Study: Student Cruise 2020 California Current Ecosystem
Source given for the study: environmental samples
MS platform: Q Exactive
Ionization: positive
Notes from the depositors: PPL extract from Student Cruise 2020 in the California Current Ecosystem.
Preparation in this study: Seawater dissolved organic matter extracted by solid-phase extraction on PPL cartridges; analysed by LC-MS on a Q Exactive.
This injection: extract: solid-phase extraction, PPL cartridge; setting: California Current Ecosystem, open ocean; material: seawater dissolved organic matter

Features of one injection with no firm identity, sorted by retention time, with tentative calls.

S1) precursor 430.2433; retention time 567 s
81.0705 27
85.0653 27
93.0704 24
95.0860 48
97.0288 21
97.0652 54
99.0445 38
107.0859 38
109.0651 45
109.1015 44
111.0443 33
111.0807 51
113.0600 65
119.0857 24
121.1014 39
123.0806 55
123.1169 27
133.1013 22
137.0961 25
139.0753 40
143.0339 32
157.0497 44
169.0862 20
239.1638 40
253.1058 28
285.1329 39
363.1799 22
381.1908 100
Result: Tentative composition C21H36NO8+. (p = 0.71).
Peak assignments: m/z 81.0705 C6H9+ | m/z 85.0653 C5H9O+ | m/z 93.0704 C7H9+ | m/z 95.0860 C7H11+ | m/z 97.0288 C5H5O2+ | m/z 97.0652 C6H9O+ | m/z 99.0445 C5H7O2+ | m/z 107.0859 C8H11+ | m/z 109.0651 C7H9O+ | m/z 109.1015 C8H13+ | m/z 111.0443 C6H7O2+ | m/z 111.0807 C7H11O+ | m/z 113.0600 C6H9O2+ | m/z 119.0857 C9H11+ | m/z 123.1169 C9H15+ | m/z 139.0753 C8H11O2+ | m/z 143.0339 C6H7O4+ | m/z 157.0497 C7H9O4+ | m/z 169.0862 C9H13O3+ | m/z 239.1638 C14H23O3+ | m/z 285.1329 C14H21O6+ | m/z 363.1799 C20H27O6+ (loss of CH9NO2) | m/z 381.1908 C20H29O7+ (loss of CH7NO)

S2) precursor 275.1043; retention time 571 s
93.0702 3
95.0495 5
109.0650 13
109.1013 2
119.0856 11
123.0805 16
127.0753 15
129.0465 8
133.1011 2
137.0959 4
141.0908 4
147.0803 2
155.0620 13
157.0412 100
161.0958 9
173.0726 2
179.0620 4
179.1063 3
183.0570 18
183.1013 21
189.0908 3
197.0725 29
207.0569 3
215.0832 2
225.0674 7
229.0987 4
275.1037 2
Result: Likely formula C14H20O3 ([M+K]+, ion C14H20KO3+). Another ion of the same compound would help confirm this. (p = 0.73).
Peak assignments: m/z 95.0495 C6H7O+ | m/z 109.0650 C7H9O+ | m/z 119.0856 C9H11+ | m/z 127.0753 C7H11O2+ | m/z 157.0412 C9H10K+ | m/z 161.0958 C11H13O+ | m/z 183.0570 C11H12K+ (loss of C3H8O3) | m/z 183.1013 C10H15O3+ (loss of C4H5K) | m/z 197.0725 C12H14K+ (loss of C2H6O3) | m/z 225.0674 C13H14KO+ (loss of CH6O2) | m/z 229.0987 C13H18KO+ (loss of CH2O2) | m/z 275.1037 C14H20KO3+ precursor

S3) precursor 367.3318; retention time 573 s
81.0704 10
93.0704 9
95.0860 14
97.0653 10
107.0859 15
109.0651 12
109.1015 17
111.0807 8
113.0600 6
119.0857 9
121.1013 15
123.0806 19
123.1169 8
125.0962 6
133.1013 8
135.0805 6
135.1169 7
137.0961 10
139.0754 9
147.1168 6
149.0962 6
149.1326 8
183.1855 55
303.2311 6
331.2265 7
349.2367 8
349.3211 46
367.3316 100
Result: Ion formula C22H43N2O2+; adduct and structure open. This scan alone may not settle the call. (p = 0.96).
Peak assignments: m/z 81.0704 C6H9+ | m/z 93.0704 C7H9+ | m/z 95.0860 C7H11+ | m/z 97.0653 C6H9O+ | m/z 107.0859 C8H11+ | m/z 109.0651 C7H9O+ | m/z 109.1015 C8H13+ | m/z 111.0807 C7H11O+ | m/z 113.0600 C6H9O2+ | m/z 119.0857 C9H11+ | m/z 123.1169 C9H15+ | m/z 125.0962 C8H13O+ | m/z 135.0805 C9H11O+ | m/z 135.1169 C10H15+ | m/z 139.0754 C8H11O2+ | m/z 147.1168 C11H15+ | m/z 149.0962 C10H13O+ | m/z 149.1326 C11H17+ | m/z 183.1855 C11H23N2+ | m/z 349.3211 C22H41N2O+ (loss of H2O) | m/z 367.3316 C22H43N2O2+ precursor

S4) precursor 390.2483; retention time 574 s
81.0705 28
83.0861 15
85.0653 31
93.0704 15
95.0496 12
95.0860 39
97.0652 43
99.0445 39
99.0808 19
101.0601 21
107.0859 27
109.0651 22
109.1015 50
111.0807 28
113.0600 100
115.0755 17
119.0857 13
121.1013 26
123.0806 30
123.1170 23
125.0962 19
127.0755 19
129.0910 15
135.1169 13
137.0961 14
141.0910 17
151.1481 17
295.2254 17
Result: Likely formula C19H32O7 ([M+NH4]+, ion C19H36NO7+). (p = 0.90).
Peak assignments: m/z 81.0705 C6H9+ | m/z 83.0861 C6H11+ | m/z 85.0653 C5H9O+ | m/z 93.0704 C7H9+ | m/z 95.0496 C6H7O+ | m/z 95.0860 C7H11+ | m/z 97.0652 C6H9O+ | m/z 99.0445 C5H7O2+ | m/z 99.0808 C6H11O+ | m/z 101.0601 C5H9O2+ | m/z 107.0859 C8H11+ | m/z 109.0651 C7H9O+ | m/z 109.1015 C8H13+ | m/z 111.0807 C7H11O+ | m/z 113.0600 C6H9O2+ | m/z 115.0755 C6H11O2+ | m/z 119.0857 C9H11+ | m/z 123.1170 C9H15+ | m/z 125.0962 C8H13O+ | m/z 127.0755 C7H11O2+ | m/z 129.0910 C7H13O2+ | m/z 135.1169 C10H15+ | m/z 141.0910 C8H13O2+ | m/z 151.1481 C11H19+

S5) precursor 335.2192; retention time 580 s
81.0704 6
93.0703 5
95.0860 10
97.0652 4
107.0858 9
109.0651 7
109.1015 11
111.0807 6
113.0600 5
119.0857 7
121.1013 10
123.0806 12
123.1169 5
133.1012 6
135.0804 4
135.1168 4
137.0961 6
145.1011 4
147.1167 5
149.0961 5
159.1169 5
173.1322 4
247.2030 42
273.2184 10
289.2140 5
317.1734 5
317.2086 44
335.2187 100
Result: Likely formula C18H32O4 ([M+Na]+, ion C18H32NaO4+). (p = 0.79).
Peak assignments: m/z 81.0704 C6H9+ | m/z 93.0703 C7H9+ | m/z 95.0860 C7H11+ | m/z 97.0652 C6H9O+ | m/z 107.0858 C8H11+ | m/z 109.0651 C7H9O+ | m/z 109.1015 C8H13+ | m/z 111.0807 C7H11O+ | m/z 113.0600 C6H9O2+ | m/z 119.0857 C9H11+ | m/z 123.1169 C9H15+ | m/z 135.0804 C9H11O+ | m/z 135.1168 C10H15+ | m/z 145.1011 C11H13+ | m/z 147.1167 C11H15+ | m/z 149.0961 C10H13O+ | m/z 159.1169 C12H15+ | m/z 173.1322 C13H17+ | m/z 247.2030 C15H28NaO+ (loss of C3H4O3) | m/z 273.2184 C17H30NaO+ (loss of CH2O3) | m/z 289.2140 C17H30NaO2+ (loss of CH2O2) | m/z 317.2086 C18H30NaO3+ (loss of H2O) | m/z 335.2187 C18H32NaO4+ precursor

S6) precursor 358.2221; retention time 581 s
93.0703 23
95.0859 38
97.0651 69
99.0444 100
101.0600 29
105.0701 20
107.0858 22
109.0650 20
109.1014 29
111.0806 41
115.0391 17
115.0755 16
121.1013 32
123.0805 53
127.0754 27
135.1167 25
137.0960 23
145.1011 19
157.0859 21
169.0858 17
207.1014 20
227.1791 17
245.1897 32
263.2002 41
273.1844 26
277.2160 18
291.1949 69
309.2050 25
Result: Likely formula C18H28O6 ([M+NH4]+, ion C18H32NO6+). This scan alone may not settle the call. (p = 0.92).
Peak assignments: m/z 93.0703 C7H9+ | m/z 95.0859 C7H11+ | m/z 97.0651 C6H9O+ | m/z 99.0444 C5H7O2+ | m/z 101.0600 C5H9O2+ | m/z 105.0701 C8H9+ | m/z 107.0858 C8H11+ | m/z 109.0650 C7H9O+ | m/z 109.1014 C8H13+ | m/z 111.0806 C7H11O+ | m/z 115.0391 C5H7O3+ | m/z 115.0755 C6H11O2+ | m/z 127.0754 C7H11O2+ | m/z 135.1167 C10H15+ | m/z 145.1011 C11H13+ | m/z 157.0859 C8H13O3+ | m/z 169.0858 C9H13O3+ | m/z 227.1791 C17H23+ | m/z 245.1897 C17H25O+ | m/z 263.2002 C17H27O2+ (loss of CH5NO4)

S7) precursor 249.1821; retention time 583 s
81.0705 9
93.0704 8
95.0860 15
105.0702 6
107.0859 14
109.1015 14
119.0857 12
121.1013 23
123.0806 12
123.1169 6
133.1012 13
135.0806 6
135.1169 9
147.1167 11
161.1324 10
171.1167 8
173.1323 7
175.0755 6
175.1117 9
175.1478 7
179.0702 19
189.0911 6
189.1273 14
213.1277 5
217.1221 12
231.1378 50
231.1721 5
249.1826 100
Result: Tentative composition C14H26NaO2+. (p = 0.75).
Peak assignments: m/z 81.0705 C6H9+ | m/z 93.0704 C7H9+ | m/z 95.0860 C7H11+ | m/z 105.0702 C8H9+ | m/z 107.0859 C8H11+ | m/z 109.1015 C8H13+ | m/z 119.0857 C9H11+ | m/z 123.1169 C9H15+ | m/z 135.1169 C10H15+ | m/z 147.1167 C11H15+ | m/z 161.1324 C12H17+ (loss of C2H9NaO2) | m/z 175.1478 C13H19+ (loss of CH7NaO2) | m/z 231.1721 C14H24NaO+ (loss of H2O) | m/z 249.1826 C14H26NaO2+ precursor

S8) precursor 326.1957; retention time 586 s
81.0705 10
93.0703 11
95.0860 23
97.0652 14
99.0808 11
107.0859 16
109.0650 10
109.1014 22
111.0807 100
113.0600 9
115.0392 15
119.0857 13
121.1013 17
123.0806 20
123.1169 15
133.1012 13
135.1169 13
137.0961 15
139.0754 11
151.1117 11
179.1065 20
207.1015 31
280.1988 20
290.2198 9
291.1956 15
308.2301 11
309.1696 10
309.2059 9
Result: Likely formula C17H24O5 ([M+NH4]+, ion C17H28NO5+). (p = 0.76).
Peak assignments: m/z 81.0705 C6H9+ | m/z 93.0703 C7H9+ | m/z 95.0860 C7H11+ | m/z 97.0652 C6H9O+ | m/z 99.0808 C6H11O+ | m/z 107.0859 C8H11+ | m/z 109.0650 C7H9O+ | m/z 109.1014 C8H13+ | m/z 111.0807 C7H11O+ | m/z 113.0600 C6H9O2+ | m/z 115.0392 C5H7O3+ | m/z 119.0857 C9H11+ | m/z 123.1169 C9H15+ | m/z 135.1169 C10H15+ | m/z 139.0754 C8H11O2+ | m/z 151.1117 C10H15O+ | m/z 179.1065 C11H15O2+ | m/z 207.1015 C12H15O3+ | m/z 309.1696 C17H25O5+ (loss of NH3)

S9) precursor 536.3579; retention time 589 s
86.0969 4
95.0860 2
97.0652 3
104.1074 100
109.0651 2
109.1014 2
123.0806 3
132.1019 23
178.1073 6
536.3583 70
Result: Tentative composition C30H50NO7+. This scan alone may not settle the call. (p = 0.79).
Peak assignments: m/z 86.0969 C5H12N+ | m/z 104.1074 C5H14NO+ | m/z 132.1019 C6H14NO2+ | m/z 178.1073 C7H16NO4+ | m/z 536.3583 C30H50NO7+ precursor

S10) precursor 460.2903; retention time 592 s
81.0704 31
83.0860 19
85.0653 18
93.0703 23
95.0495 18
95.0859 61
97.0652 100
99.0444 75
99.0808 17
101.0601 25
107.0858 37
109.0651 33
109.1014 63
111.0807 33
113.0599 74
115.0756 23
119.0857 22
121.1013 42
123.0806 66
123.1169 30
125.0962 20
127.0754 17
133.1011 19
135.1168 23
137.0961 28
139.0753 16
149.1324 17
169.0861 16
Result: Likely formula C23H38O8 ([M+NH4]+, ion C23H42NO8+). (p = 0.78).
Peak assignments: m/z 81.0704 C6H9+ | m/z 83.0860 C6H11+ | m/z 85.0653 C5H9O+ | m/z 93.0703 C7H9+ | m/z 95.0495 C6H7O+ | m/z 95.0859 C7H11+ | m/z 97.0652 C6H9O+ | m/z 99.0444 C5H7O2+ | m/z 99.0808 C6H11O+ | m/z 101.0601 C5H9O2+ | m/z 107.0858 C8H11+ | m/z 109.0651 C7H9O+ | m/z 109.1014 C8H13+ | m/z 111.0807 C7H11O+ | m/z 113.0599 C6H9O2+ | m/z 115.0756 C6H11O2+ | m/z 119.0857 C9H11+ | m/z 123.1169 C9H15+ | m/z 125.0962 C8H13O+ | m/z 127.0754 C7H11O2+ | m/z 135.1168 C10H15+ | m/z 139.0753 C8H11O2+ | m/z 149.1324 C11H17+ | m/z 169.0861 C9H13O3+

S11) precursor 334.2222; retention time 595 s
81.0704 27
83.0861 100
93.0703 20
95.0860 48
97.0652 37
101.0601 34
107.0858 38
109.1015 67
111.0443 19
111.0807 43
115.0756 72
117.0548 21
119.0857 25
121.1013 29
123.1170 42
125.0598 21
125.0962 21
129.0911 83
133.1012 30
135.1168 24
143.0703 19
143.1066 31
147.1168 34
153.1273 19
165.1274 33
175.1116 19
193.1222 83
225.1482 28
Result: Likely formula C16H28O6 ([M+NH4]+, ion C16H32NO6+). (p = 0.73).
Peak assignments: m/z 81.0704 C6H9+ | m/z 83.0861 C6H11+ | m/z 93.0703 C7H9+ | m/z 95.0860 C7H11+ | m/z 97.0652 C6H9O+ | m/z 101.0601 C5H9O2+ | m/z 107.0858 C8H11+ | m/z 109.1015 C8H13+ | m/z 111.0443 C6H7O2+ | m/z 111.0807 C7H11O+ | m/z 115.0756 C6H11O2+ | m/z 117.0548 C5H9O3+ | m/z 119.0857 C9H11+ | m/z 123.1170 C9H15+ | m/z 125.0598 C7H9O2+ | m/z 125.0962 C8H13O+ | m/z 129.0911 C7H13O2+ | m/z 135.1168 C10H15+ | m/z 143.0703 C7H11O3+ | m/z 143.1066 C8H15O2+ | m/z 147.1168 C11H15+ | m/z 153.1273 C10H17O+ | m/z 165.1274 C11H17O+ | m/z 175.1116 C12H15O+ | m/z 225.1482 C13H21O3+

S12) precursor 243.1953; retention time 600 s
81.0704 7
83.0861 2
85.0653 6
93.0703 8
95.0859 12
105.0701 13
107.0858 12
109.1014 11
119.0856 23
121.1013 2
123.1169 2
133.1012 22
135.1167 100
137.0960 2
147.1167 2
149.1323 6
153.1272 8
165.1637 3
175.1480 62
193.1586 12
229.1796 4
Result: Likely formula C14H26O3 ([M+H]+, ion C14H27O3+). (p = 0.88).
Peak assignments: m/z 81.0704 C6H9+ | m/z 85.0653 C5H9O+ | m/z 93.0703 C7H9+ | m/z 95.0859 C7H11+ | m/z 105.0701 C8H9+ | m/z 107.0858 C8H11+ | m/z 109.1014 C8H13+ | m/z 119.0856 C9H11+ | m/z 149.1323 C11H17+ (loss of C3H10O3) | m/z 153.1272 C10H17O+ (loss of C4H10O2) | m/z 175.1480 C13H19+ (loss of CH8O3) | m/z 193.1586 C13H21O+ (loss of CH6O2) | m/z 229.1796 C13H25O3+ (loss of CH2)

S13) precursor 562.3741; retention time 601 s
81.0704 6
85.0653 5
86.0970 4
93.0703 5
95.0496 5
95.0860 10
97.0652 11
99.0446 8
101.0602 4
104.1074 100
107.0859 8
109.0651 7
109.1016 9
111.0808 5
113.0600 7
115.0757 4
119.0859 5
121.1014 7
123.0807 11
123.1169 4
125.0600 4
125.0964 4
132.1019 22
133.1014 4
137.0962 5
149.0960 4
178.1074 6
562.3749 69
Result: Ion formula C32H52NO7+; adduct and structure open. This scan alone may not settle the call. (p = 0.98).
Peak assignments: m/z 81.0704 C6H9+ | m/z 85.0653 C5H9O+ | m/z 86.0970 C5H12N+ | m/z 93.0703 C7H9+ | m/z 95.0496 C6H7O+ | m/z 95.0860 C7H11+ | m/z 97.0652 C6H9O+ | m/z 99.0446 C5H7O2+ | m/z 101.0602 C5H9O2+ | m/z 104.1074 C5H14NO+ | m/z 107.0859 C8H11+ | m/z 109.0651 C7H9O+ | m/z 109.1016 C8H13+ | m/z 111.0808 C7H11O+ | m/z 113.0600 C6H9O2+ | m/z 115.0757 C6H11O2+ | m/z 119.0859 C9H11+ | m/z 123.1169 C9H15+ | m/z 132.1019 C6H14NO2+ | m/z 178.1074 C7H16NO4+ | m/z 562.3749 C32H52NO7+ precursor

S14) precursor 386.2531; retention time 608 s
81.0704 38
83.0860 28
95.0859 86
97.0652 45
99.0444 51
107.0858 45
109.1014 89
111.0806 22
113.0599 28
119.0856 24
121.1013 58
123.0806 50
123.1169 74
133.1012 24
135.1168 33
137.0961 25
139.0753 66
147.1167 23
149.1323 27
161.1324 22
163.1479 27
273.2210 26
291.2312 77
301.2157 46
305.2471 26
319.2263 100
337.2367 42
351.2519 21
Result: Tentative composition C20H36NO6+. (p = 0.82).
Peak assignments: m/z 81.0704 C6H9+ | m/z 83.0860 C6H11+ | m/z 95.0859 C7H11+ | m/z 97.0652 C6H9O+ | m/z 99.0444 C5H7O2+ | m/z 107.0858 C8H11+ | m/z 109.1014 C8H13+ | m/z 111.0806 C7H11O+ | m/z 113.0599 C6H9O2+ | m/z 119.0856 C9H11+ | m/z 123.1169 C9H15+ | m/z 135.1168 C10H15+ | m/z 139.0753 C8H11O2+ | m/z 147.1167 C11H15+ | m/z 149.1323 C11H17+ | m/z 161.1324 C12H17+ | m/z 163.1479 C12H19+ | m/z 273.2210 C19H29O+ | m/z 291.2312 C19H31O2+ (loss of CH5NO4)

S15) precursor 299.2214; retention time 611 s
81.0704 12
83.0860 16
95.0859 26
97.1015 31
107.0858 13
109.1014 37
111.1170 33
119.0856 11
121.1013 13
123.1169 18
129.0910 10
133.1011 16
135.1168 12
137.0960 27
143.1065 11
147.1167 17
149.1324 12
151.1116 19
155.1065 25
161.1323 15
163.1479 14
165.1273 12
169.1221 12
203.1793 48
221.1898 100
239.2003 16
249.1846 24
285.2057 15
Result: Tentatively the lipid FA 16:2;O2 methyl ester (C17H30O4, [M+H]+). (p = 0.53).
Peak assignments: m/z 81.0704 C6H9+ | m/z 83.0860 C6H11+ | m/z 95.0859 C7H11+ | m/z 97.1015 C7H13+ | m/z 107.0858 C8H11+ | m/z 109.1014 C8H13+ | m/z 111.1170 C8H15+ | m/z 119.0856 C9H11+ | m/z 123.1169 C9H15+ | m/z 129.0910 C7H13O2+ | m/z 135.1168 C10H15+ | m/z 143.1065 C8H15O2+ | m/z 147.1167 C11H15+ | m/z 149.1324 C11H17+ | m/z 151.1116 C10H15O+ | m/z 155.1065 C9H15O2+ | m/z 161.1323 C12H17+ | m/z 163.1479 C12H19+ | m/z 165.1273 C11H17O+ | m/z 169.1221 C10H17O2+ | m/z 203.1793 C15H23+ (loss of C2H8O4) | m/z 221.1898 C15H25O+ (loss of C2H6O3) | m/z 239.2003 C15H27O2+ (loss of C2H4O2) | m/z 249.1846 C16H25O2+ (loss of CH6O2) | m/z 285.2057 C16H29O4+ (loss of CH2)

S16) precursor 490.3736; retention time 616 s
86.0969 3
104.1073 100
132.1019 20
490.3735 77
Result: Likely LDGCC 16:0, CCCCCCCCCCCCCCCC(=O)OCC(O)COC(OCC[N+](C)(C)C)C(=O)[O-] or a close isomer (C26H51NO7, [M+H]+). (p = 0.84).
Candidates for C26H51NO7 [M+H]+, with the chance of each: 84% LDGCC 16:0, CCCCCCCCCCCCCCCC(=O)OCC(O)COC(OCC[N+](C)(C)C)C(=O)[O-] | 16% other
Peak assignments: m/z 104.1073 C5H14NO+ | m/z 132.1019 C6H14NO2+ | m/z 490.3735 C26H52NO7+ precursor

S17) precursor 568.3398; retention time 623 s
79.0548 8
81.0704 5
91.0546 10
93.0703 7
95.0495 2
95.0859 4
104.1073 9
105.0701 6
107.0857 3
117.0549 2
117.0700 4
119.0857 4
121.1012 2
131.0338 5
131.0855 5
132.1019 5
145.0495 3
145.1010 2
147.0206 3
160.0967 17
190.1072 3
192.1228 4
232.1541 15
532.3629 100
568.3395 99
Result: Mass differences fit HCl to 532.3629. Low-mass fragments fit 160.0967 C7H14NO3+, 132.1019 C6H14NO2+, 105.0701 C8H9+, 104.1073 C5H14NO+, 93.0703 C7H9+, 91.0546 C7H7+, 79.0548 C6H7+. No formula scored well. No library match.

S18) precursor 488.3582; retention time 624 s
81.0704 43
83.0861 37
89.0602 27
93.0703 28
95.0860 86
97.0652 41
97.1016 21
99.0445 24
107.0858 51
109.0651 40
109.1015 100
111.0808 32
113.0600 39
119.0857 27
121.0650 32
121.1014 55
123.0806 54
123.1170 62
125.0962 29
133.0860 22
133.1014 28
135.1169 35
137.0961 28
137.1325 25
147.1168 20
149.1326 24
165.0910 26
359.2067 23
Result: Tentative composition C26H50NO7+. (p = 0.75).
Peak assignments: m/z 81.0704 C6H9+ | m/z 83.0861 C6H11+ | m/z 93.0703 C7H9+ | m/z 95.0860 C7H11+ | m/z 97.0652 C6H9O+ | m/z 97.1016 C7H13+ | m/z 99.0445 C5H7O2+ | m/z 107.0858 C8H11+ | m/z 109.0651 C7H9O+ | m/z 109.1015 C8H13+ | m/z 111.0808 C7H11O+ | m/z 113.0600 C6H9O2+ | m/z 119.0857 C9H11+ | m/z 121.0650 C8H9O+ | m/z 123.1170 C9H15+ | m/z 125.0962 C8H13O+ | m/z 135.1169 C10H15+ | m/z 137.1325 C10H17+ | m/z 147.1168 C11H15+ | m/z 149.1326 C11H17+ | m/z 165.0910 C10H13O2+ | m/z 359.2067 C18H31O7+

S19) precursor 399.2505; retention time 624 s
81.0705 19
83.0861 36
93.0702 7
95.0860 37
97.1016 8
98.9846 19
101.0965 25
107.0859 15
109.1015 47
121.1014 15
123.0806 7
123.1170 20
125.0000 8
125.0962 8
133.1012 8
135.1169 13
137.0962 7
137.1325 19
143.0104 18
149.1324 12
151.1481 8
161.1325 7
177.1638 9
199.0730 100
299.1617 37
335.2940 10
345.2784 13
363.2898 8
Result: Tentatively Tri(butoxyethyl)phosphate, CCCCOCCOP(=O)(OCCOCCCC)OCCOCCCC (C18H39O7P, [M+H]+). (p = 0.62).
Candidates for C18H39O7P [M+H]+, with the chance of each: 62% Tri(butoxyethyl)phosphate, CCCCOCCOP(=O)(OCCOCCCC)OCCOCCCC | 38% other
Peak assignments: m/z 81.0705 C6H9+ | m/z 83.0861 C6H11+ | m/z 93.0702 C7H9+ | m/z 95.0860 C7H11+ | m/z 97.1016 C7H13+ | m/z 98.9846 H4O4P+ | m/z 101.0965 C6H13O+ | m/z 107.0859 C8H11+ | m/z 109.1015 C8H13+ | m/z 123.1170 C9H15+ | m/z 125.0000 C2H6O4P+ | m/z 125.0962 C8H13O+ | m/z 135.1169 C10H15+ | m/z 137.1325 C10H17+ | m/z 143.0104 C2H8O5P+ | m/z 149.1324 C11H17+ | m/z 151.1481 C11H19+ | m/z 161.1325 C12H17+ | m/z 177.1638 C13H21+ | m/z 199.0730 C6H16O5P+ | m/z 299.1617 C12H28O6P+
